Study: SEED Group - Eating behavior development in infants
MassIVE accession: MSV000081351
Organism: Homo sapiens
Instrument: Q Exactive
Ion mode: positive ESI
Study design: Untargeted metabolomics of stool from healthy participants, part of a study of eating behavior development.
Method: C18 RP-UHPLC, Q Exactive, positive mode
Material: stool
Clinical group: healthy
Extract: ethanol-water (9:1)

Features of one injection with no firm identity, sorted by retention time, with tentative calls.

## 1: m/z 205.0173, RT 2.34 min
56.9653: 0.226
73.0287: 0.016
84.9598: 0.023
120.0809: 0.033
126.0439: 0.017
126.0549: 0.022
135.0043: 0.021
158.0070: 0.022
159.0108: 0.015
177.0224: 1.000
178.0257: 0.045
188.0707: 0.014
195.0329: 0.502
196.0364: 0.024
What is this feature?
Likely calcium adduct ion: CaC9H9O3+. Confidence 0.69.

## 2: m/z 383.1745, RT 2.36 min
86.0602: 0.040 C4H8NO+
110.0965: 0.063 C7H12N+
125.0056: 0.214 C6H5OS+
137.0836: 1.000 C8H11NO+•
138.0919: 0.140 C8H12NO+
167.1181: 0.064 C9H15N2O+
199.0900: 0.185 C9H15N2OS+
200.0979: 0.074
244.0752: 0.047 C9H14N3O3S+
274.1132: 0.044
292.1232: 0.114 C15H20N2O2S+•
319.1715: 0.051
365.1649: 0.040
383.1730: 0.046 C17H27N4O4S+ (precursor)
What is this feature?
C17H27N4O4S+; most likely C17H26N4O4S as [M+H]+. No structure assigned. Confidence 0.73.

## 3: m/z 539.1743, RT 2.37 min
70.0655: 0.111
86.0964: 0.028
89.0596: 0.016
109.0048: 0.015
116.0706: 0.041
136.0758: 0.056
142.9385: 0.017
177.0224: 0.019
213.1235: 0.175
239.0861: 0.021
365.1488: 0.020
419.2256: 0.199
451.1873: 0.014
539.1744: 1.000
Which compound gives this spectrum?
Low-mass fragments fit 136.0758 C8H10NO+, 116.0706 C5H10NO2+, 89.0596 C4H9O2+, 86.0964 C5H12N+, 70.0655 C4H8N+. No confident formula. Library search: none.
